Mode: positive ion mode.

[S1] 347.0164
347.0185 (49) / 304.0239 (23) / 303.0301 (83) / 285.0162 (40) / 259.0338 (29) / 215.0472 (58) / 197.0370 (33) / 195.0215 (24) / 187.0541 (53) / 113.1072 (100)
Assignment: Low-mass fragments fit 113.1072 C6H13N2+. Eluted at 57.9 min.

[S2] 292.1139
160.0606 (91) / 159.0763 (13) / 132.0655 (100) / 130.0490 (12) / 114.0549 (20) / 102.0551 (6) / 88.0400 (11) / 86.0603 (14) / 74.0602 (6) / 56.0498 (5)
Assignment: Tentatively NC(=O)CN(CCN(CC(=O)O)CC(=O)O)CC(=O)O (C10H17N3O7, [M+H]+). Eluted at 58.2 min.
Peaks: 56.0498 C3H6N+ | 74.0602 C3H8NO+ | 86.0603 C4H8NO+ | 88.0400 C3H6NO2+ | 102.0551 C4H8NO2+ | 114.0549 C5H8NO2+ | 130.0490 C5H8NO3+ | 132.0655 C5H10NO3+ | 159.0763 C6H11N2O3+ | 160.0606 C6H10NO4+
Possible structures for C10H17N3O7 [M+H]+ (probability): NC(=O)CN(CCN(CC(=O)O)CC(=O)O)CC(=O)O: 0.69 | not listed: 0.31

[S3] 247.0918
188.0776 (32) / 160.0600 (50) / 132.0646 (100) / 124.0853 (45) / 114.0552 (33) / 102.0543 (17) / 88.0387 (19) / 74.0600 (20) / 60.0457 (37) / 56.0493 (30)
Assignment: C9H15N2O6+; most likely C9H14N2O6 as [M+H]+. No structure assigned. Class: Carboxylic acids and derivatives. Eluted at 59.1 min.
Peaks: 56.0493 C3H6N+ | 74.0600 C3H8NO+ | 88.0387 C3H6NO2+ | 102.0543 C4H8NO2+ | 114.0552 C5H8NO2+ | 132.0646 C5H10NO3+ | 160.0600 C6H10NO4+ (loss of C3H5NO2)
Possible structures (probability): O=C(O)CN(CO)CCN(CC(=O)O)CC(=O)O as [M+H-H2O]+: 0.17 | O=C(O)CN(CCN1COC(=O)C1)CC(=O)O as [M+H]+ (in silico): 0.11 | C=[N+](CCN(CC(=O)O)CC(=O)O)CC(=O)O as [M]+: 0.04 | not listed: 0.68

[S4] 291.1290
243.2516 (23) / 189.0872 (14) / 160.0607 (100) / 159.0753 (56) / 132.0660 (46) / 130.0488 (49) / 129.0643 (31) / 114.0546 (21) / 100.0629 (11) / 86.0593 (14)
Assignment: [M+H]+ of C10H18N4O6; a weak lead is NC(=O)CN(CCN(CC(=O)O)CC(=O)O)CC(N)=O or something close to it. Class: Carboxylic acids and derivatives. Eluted at 58.4 min.
Peaks: 86.0593 C4H8NO+ | 114.0546 C5H8NO2+ | 132.0660 C5H10NO3+ | 159.0753 C6H11N2O3+ | 160.0607 C6H10NO4+ | 189.0872 C7H13N2O4+
Possible structures for C10H18N4O6 [M+H]+ (probability): NC(=O)CN(CCN(CC(=O)O)CC(=O)O)CC(N)=O: 0.49 | NC(=O)CN(CCN(CC(N)=O)CC(=O)O)CC(=O)O: 0.15 | NC(=O)CN(CCN(CNC=O)CC(=O)O)COC=O: 0.04 | not listed: 0.32

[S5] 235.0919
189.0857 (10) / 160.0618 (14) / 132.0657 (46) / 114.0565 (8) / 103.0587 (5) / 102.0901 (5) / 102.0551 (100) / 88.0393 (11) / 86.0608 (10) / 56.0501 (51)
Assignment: Likely Ethylenediaminetriacetic acid, O=C(O)CNCCN(CC(=O)O)CC(=O)O (C8H14N2O6, [M+H]+). Class: Carboxylic acids and derivatives. Eluted at 58.1 min.
Peaks: 56.0501 C3H6N+ | 86.0608 C4H8NO+ | 88.0393 C3H6NO2+ | 102.0551 C4H8NO2+ (*CCNCC(=O)O) | 132.0657 C5H10NO3+ | 189.0857 C7H13N2O4+ (loss of CH2O2)
Possible structures for C8H14N2O6 [M+H]+ (probability): Ethylenediaminetriacetic acid, O=C(O)CNCCN(CC(=O)O)CC(=O)O: 0.70 | not listed: 0.30

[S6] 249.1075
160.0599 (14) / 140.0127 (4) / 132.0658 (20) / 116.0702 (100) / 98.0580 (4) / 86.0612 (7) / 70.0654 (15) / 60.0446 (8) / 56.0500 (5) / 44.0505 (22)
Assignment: [M+H]+ of C9H16N2O6; a weak lead is 2-[2-[bis(carboxymethyl)amino]ethyl-methylamino]acetic acid, CN(CCN(CC(=O)O)CC(=O)O)CC(=O)O or something close to it. Class: Carboxylic acids and derivatives. Eluted at 58.3 min.
Peaks: 44.0505 C2H6N+ | 56.0500 C3H6N+ | 60.0446 C2H6NO+ | 70.0654 C4H8N+ | 86.0612 C4H8NO+ | 116.0702 C5H10NO2+ | 132.0658 C5H10NO3+ | 160.0599 C6H10NO4+ (loss of C3H7NO2)
Possible structures for C9H16N2O6 [M+H]+ (probability): 2-[2-[bis(carboxymethyl)amino]ethyl-methylamino]acetic acid, CN(CCN(CC(=O)O)CC(=O)O)CC(=O)O: 0.30 | CC(NCCN(CC(=O)O)CC(=O)O)C(=O)O (in silico): 0.06 | not listed: 0.64

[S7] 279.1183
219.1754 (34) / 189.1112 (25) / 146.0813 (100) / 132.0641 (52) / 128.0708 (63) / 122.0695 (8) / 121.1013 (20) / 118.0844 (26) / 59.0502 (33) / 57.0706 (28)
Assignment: Likely Hydroxyethylethylenediaminetriacetic acid, O=C(O)CN(CCO)CCN(CC(=O)O)CC(=O)O (C10H18N2O7, [M+H]+). Eluted at 58.6 min.
Peaks: 57.0706 C4H9+ | 59.0502 C3H7O+ | 121.1013 C9H13+ | 128.0708 C6H10NO2+ | 146.0813 C6H12NO3+ (*CCN(CCO)CC(=O)O) | 189.1112 C9H17O4+ (loss of CH2N2O3)
Possible structures for C10H18N2O7 [M+H]+ (probability): Hydroxyethylethylenediaminetriacetic acid, O=C(O)CN(CCO)CCN(CC(=O)O)CC(=O)O: 0.77 | not listed: 0.23

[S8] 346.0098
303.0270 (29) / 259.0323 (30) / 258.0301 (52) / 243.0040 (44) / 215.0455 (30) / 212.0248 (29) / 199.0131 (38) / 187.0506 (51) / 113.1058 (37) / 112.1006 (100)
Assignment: Unknown. Eluted at 58.6 min.

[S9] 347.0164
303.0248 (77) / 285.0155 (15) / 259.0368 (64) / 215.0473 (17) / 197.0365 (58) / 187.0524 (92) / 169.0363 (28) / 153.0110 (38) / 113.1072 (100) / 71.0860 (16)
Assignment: Low-mass fragments fit 113.1072 C6H13N2+, 71.0860 C5H11+. Eluted at 59.0 min.

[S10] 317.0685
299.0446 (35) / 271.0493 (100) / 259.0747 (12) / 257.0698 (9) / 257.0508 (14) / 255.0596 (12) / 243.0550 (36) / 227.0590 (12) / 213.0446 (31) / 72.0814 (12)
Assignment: Low-mass fragments fit 72.0814 C4H10N+. Eluted at 59.5 min.

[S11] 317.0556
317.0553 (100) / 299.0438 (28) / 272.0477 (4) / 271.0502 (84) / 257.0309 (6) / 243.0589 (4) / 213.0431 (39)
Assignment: Neutral losses: H2O to 299.0438, CH2O2 to 271.0502. Formula candidates: C13H14N2NaO4S+ 0.13. Eluted at 58.6 min.

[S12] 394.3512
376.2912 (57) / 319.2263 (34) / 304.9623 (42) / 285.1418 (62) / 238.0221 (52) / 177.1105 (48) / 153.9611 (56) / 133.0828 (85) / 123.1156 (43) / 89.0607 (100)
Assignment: Best ion formula, uncertain: C21H48NO5+. This spectrum alone may not be enough to confirm it. Some main peaks are unassigned, so the spectrum may be mixed. Eluted at 57.9 min.

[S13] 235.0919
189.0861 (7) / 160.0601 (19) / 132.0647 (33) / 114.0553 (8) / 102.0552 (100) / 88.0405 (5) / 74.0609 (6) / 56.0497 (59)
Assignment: Likely Ethylenediaminetriacetic acid, O=C(O)CNCCN(CC(=O)O)CC(=O)O (C8H14N2O6, [M+H]+). Class: Carboxylic acids and derivatives. Eluted at 58.6 min.
Peaks: 56.0497 C3H6N+ | 74.0609 C3H8NO+ | 102.0552 C4H8NO2+ (*CCNCC(=O)O) | 114.0553 C5H8NO2+ | 132.0647 C5H10NO3+ | 160.0601 C6H10NO4+ (*CCN(CC(=O)O)CC(=O)O) | 189.0861 C7H13N2O4+ (loss of CH2O2)
Possible structures for C8H14N2O6 [M+H]+ (probability): Ethylenediaminetriacetic acid, O=C(O)CNCCN(CC(=O)O)CC(=O)O: 0.70 | not listed: 0.30

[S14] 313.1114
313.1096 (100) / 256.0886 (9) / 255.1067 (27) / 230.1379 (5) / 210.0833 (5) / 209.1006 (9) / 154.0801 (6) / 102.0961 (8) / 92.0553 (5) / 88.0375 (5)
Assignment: Best ion formula, uncertain: C10H18N4NaO6+. Eluted at 59.0 min.
Peaks: 210.0833 C7H13N3NaO3+ | 255.1067 C8H16N4NaO4+ (loss of C2H2O2) | 256.0886 C8H15N3NaO5+ (loss of C2H3NO) | 313.1096 precursor
Possible structures for C10H18N4O6 [M+Na]+ (probability): NC(=O)CN(CCN(CC(N)=O)CC(=O)O)CC(=O)O: 0.21 | not listed: 0.79

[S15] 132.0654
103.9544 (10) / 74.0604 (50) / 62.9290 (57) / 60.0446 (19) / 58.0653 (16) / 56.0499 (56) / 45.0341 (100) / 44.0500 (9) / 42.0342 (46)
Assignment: C5H10NO3+; most likely C5H9NO3 as [M+H]+. No structure assigned. Eluted at 58.2 min.
Peaks: 42.0342 C2H4N+ (loss of C3H6O3) | 44.0500 C2H6N+ (loss of C3H4O3) | 45.0341 C2H5O+ (loss of C3H5NO2) | 56.0499 C3H6N+ (loss of C2H4O3) | 58.0653 C3H8N+ (loss of C2H2O3) | 60.0446 C2H6NO+ (loss of C3H4O2) | 74.0604 C3H8NO+ (loss of C2H2O2)
Possible structures for C5H9NO3 [M+H]+ (probability): 3-(2-hydroxyethyl)-1,3-oxazolidin-5-one, O=C1CN(CCO)CO1: 0.06 | 2-(1,3-oxazolidin-3-yl)acetic acid, O=C(O)CN1CCOC1: 0.06 | not listed: 0.88

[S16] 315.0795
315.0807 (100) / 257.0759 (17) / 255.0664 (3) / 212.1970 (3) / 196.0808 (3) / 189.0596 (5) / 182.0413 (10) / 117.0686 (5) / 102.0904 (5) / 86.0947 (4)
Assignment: Likely EDTA, O=C(O)CN(CCN(CC(=O)O)CC(=O)O)CC(=O)O (C10H16N2O8, [M+Na]+). Class: Carboxylic acids and derivatives. Eluted at 58.8 min.
Peaks: 102.0904 C5H12NO+ | 182.0413 C6H9NNaO4+ | 196.0808 C6H14NO6+ | 315.0807 precursor
Possible structures for C10H16N2O8 [M+Na]+ (probability): EDTA, O=C(O)CN(CCN(CC(=O)O)CC(=O)O)CC(=O)O: 0.71 | not listed: 0.29

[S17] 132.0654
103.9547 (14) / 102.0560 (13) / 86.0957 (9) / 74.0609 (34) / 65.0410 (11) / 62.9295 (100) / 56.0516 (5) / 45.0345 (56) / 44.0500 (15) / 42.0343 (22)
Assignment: C5H10NO3+; most likely C5H9NO3 as [M+H]+. No structure assigned. Eluted at 58.8 min.
Peaks: 42.0343 C2H4N+ (loss of C3H6O3) | 44.0500 C2H6N+ (loss of C3H4O3) | 45.0345 C2H5O+ (loss of C3H5NO2) | 74.0609 C3H8NO+ (loss of C2H2O2) | 102.0560 C4H8NO2+ (loss of CH2O)
Possible structures for C5H9NO3 [M+H]+ (probability): 3-(2-hydroxyethyl)-1,3-oxazolidin-5-one, O=C1CN(CCO)CO1: 0.08 | 3-(2-hydroxyethyl)-1,3-oxazolidin-4-one, O=C1COCN1CCO: 0.05 | not listed: 0.87

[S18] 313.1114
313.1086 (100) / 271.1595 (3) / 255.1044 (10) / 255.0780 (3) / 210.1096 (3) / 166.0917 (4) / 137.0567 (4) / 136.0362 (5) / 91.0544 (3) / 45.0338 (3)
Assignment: Low-mass fragments fit 91.0544 C7H7+, 45.0338 C2H5O+. Eluted at 58.1 min.

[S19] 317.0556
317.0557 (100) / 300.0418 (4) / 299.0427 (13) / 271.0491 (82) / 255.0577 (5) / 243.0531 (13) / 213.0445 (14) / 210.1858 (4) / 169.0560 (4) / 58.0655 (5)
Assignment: Neutral losses: CH2O2 to 271.0491. Low-mass fragments fit 58.0655 C3H8N+. Formula candidates: C10H13N4O6S+ 0.21. Eluted at 58.0 min.

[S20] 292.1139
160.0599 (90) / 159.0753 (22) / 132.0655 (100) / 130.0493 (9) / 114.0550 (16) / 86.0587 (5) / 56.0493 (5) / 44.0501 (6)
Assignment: Tentatively NC(=O)CN(CCN(CC(=O)O)CC(=O)O)CC(=O)O (C10H17N3O7, [M+H]+). Eluted at 58.8 min.
Peaks: 44.0501 C2H6N+ | 56.0493 C3H6N+ | 114.0550 C5H8NO2+ | 130.0493 C5H8NO3+ | 132.0655 C5H10NO3+ | 159.0753 C6H11N2O3+ | 160.0599 C6H10NO4+
Possible structures for C10H17N3O7 [M+H]+ (probability): NC(=O)CN(CCN(CC(=O)O)CC(=O)O)CC(=O)O: 0.67 | not listed: 0.33

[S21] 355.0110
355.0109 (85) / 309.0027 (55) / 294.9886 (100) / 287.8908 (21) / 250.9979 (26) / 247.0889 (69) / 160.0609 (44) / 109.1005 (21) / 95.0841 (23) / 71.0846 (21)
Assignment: Neutral losses: C2H4O2 to 294.9886. Low-mass fragments fit 71.0846 C5H11+. Eluted at 58.7 min.

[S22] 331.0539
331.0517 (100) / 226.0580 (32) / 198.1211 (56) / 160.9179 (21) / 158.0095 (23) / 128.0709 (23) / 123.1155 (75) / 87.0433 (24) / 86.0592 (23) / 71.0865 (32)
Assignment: Low-mass fragments fit 87.0433 C4H7O2+, 86.0592 C4H8NO+, 71.0865 C5H11+. Eluted at 59.3 min.

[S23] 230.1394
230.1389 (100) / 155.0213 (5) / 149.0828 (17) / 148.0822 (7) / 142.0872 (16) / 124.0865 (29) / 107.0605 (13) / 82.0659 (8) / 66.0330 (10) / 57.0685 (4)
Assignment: Best ion formula, uncertain: C12H16N5+. Eluted at 58.5 min.
Peaks: 66.0330 C4H4N+ | 82.0659 C5H8N+ | 107.0605 C6H7N2+ | 124.0865 C6H10N3+ | 149.0828 C7H9N4+ (loss of C5H7N) | 230.1389 precursor

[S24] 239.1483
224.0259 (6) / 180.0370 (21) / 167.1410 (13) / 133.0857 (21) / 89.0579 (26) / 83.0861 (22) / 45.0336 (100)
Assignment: Tentatively pentaethylene glycol, OCCOCCOCCOCCOCCO (C10H22O6, [M+H]+). Class: Organooxygen compounds. A better scan would help confirm this. Eluted at 59.0 min.
Peaks: 45.0336 C2H5O+ | 83.0861 C6H11+ | 133.0857 C6H13O3+
Possible structures for C10H22O6 [M+H]+ (probability): pentaethylene glycol, OCCOCCOCCOCCOCCO: 0.61 | not listed: 0.39

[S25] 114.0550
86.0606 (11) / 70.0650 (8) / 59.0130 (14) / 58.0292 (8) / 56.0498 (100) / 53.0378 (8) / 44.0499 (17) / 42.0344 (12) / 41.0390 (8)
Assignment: C5H8NO2+; most likely C5H7NO2 as [M+H]+. No structure assigned. Eluted at 59.0 min.
Peaks: 41.0390 C3H5+ (loss of C2H3NO2) | 42.0344 C2H4N+ (loss of C3H4O2) | 44.0499 C2H6N+ (loss of C3H2O2) | 53.0378 C4H5+ (loss of CH3NO2) | 56.0498 C3H6N+ (loss of C2H2O2) | 58.0292 C2H4NO+ (loss of C3H4O) | 59.0130 C2H3O2+ (loss of C3H5N) | 70.0650 C4H8N+ (loss of CO2) | 86.0606 C4H8NO+ (loss of CO)
Possible structures for C5H7NO2 [M+H]+ (probability): N-Methylsuccinimide, CN1C(=O)CCC1=O: 0.18 | 2-ethylidene-1,3-oxazolidin-4-one, CC=C1NC(=O)CO1: 0.03 | not listed: 0.79

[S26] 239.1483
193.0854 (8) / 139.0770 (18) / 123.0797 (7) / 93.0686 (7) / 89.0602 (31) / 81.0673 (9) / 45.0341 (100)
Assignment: [M+H]+ of C10H22O6; probably pentaethylene glycol, OCCOCCOCCOCCOCCO or a near isomer. Class: Organooxygen compounds. Eluted at 58.4 min.
Peaks: 45.0341 C2H5O+ | 89.0602 C4H9O2+ | 123.0797 C8H11O+
Possible structures for C10H22O6 [M+H]+ (probability): pentaethylene glycol, OCCOCCOCCOCCOCCO: 0.37 | not listed: 0.63

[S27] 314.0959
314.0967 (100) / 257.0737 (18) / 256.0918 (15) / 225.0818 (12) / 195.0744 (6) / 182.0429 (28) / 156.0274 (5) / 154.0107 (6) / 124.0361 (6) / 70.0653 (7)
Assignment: Best ion formula, uncertain: C10H17N3NaO7+. Eluted at 59.0 min.
Peaks: 70.0653 C4H8N+ | 154.0107 C4H5NNaO4+ | 156.0274 C4H7NNaO4+ | 182.0429 C6H9NNaO4+ | 195.0744 C7H12N2NaO3+ | 257.0737 C8H14N2NaO6+ (loss of C2H3NO) | 314.0967 precursor

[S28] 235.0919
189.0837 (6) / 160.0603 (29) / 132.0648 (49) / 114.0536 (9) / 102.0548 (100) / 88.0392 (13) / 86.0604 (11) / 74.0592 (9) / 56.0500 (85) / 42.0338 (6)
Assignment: Likely Ethylenediaminetriacetic acid, O=C(O)CNCCN(CC(=O)O)CC(=O)O (C8H14N2O6, [M+H]+). Class: Carboxylic acids and derivatives. Eluted at 59.3 min.
Peaks: 42.0338 C2H4N+ | 56.0500 C3H6N+ | 74.0592 C3H8NO+ | 86.0604 C4H8NO+ | 88.0392 C3H6NO2+ | 102.0548 C4H8NO2+ (*CCNCC(=O)O) | 132.0648 C5H10NO3+ | 160.0603 C6H10NO4+ (*CCN(CC(=O)O)CC(=O)O)
Possible structures for C8H14N2O6 [M+H]+ (probability): Ethylenediaminetriacetic acid, O=C(O)CNCCN(CC(=O)O)CC(=O)O: 0.70 | not listed: 0.30

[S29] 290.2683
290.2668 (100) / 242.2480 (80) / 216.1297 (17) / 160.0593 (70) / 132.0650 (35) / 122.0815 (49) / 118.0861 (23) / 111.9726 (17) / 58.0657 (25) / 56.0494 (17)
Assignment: Best ion formula, uncertain: C16H36NO3+. Eluted at 58.9 min.

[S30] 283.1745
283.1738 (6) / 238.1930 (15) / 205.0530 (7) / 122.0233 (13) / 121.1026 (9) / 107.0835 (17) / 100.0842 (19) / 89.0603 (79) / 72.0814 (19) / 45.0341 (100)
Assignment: Likely Hexaethylene glycol, OCCOCCOCCOCCOCCOCCO (C12H26O7, [M+H]+). A better scan would help confirm this. Eluted at 58.0 min.
Peaks: 45.0341 C2H5O+ | 89.0603 C4H9O2+ (*CCOCCO) | 283.1738 precursor
Possible structures for C12H26O7 [M+H]+ (probability): Hexaethylene glycol, OCCOCCOCCOCCOCCOCCO: 0.81 | not listed: 0.19

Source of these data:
Organism or sample type: Homo sapiens
Instrument: 6545 Q-TOF LC/MS
Study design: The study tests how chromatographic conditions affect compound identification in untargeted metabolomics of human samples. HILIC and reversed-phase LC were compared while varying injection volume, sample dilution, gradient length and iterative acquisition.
Dose: 20 uL injection
Title: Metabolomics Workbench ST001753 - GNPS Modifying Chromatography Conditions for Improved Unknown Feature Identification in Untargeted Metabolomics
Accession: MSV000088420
